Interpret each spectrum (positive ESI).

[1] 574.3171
81.070:27[C6H9+] 85.028:30[C4H5O2+] 87.044:32[C4H7O2+] 89.060:100 95.086:29[C7H11+] 105.070:33[C8H9+] 107.085:19[C8H11+] 119.085:20[C9H11+] 133.086:51 147.117:20[C11H15+] 162.112:24[C7H16NO3+] 413.236:36[C22H37O5S+] 485.273:39[C29H41O4S+ loss of CH8NNaO2] 574.316:90[C30H49NNaO6S+ precursor]
Interpretation: Ion formula probably C30H49NNaO6S+. This ion alone may not settle the call. Estimated probability 0.71. Retention 306 s.

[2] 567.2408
81.070:23[C6H9+] 89.060:38[C4H9O2+] 105.070:22[C8H9+] 119.086:20[C9H11+] 131.086:24[C10H11+] 142.939:23 145.101:25[C11H13+] 185.132:30[C14H17+] 245.154:27[C16H21O2+] 327.157:27[C18H24NaO4+] 387.176:27[C20H28NaO6+] 447.197:31[C22H32NaO8+] 507.219:53[C24H36NaO10+ loss of C2H4O2] 567.240:100[C26H40NaO12+ precursor]
Interpretation: Ion formula probably C26H40NaO12+. Estimated probability 0.59. Retention 307 s.

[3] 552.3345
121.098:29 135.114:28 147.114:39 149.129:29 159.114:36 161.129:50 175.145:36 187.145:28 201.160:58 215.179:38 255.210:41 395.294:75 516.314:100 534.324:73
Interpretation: Ion formula probably C33H46NO6+. This scan alone may not settle the call. Some main peaks are unassigned, so the spectrum may be mixed. Retention 305 s.

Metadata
Sample origin: Homo sapiens
Acquired on: Q Exactive
Study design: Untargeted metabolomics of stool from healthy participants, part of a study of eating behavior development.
This injection: clinical group: healthy; extract: ethanol-water (9:1); method: C18 RP-UHPLC, Q Exactive, positive mode; material: stool
Dataset: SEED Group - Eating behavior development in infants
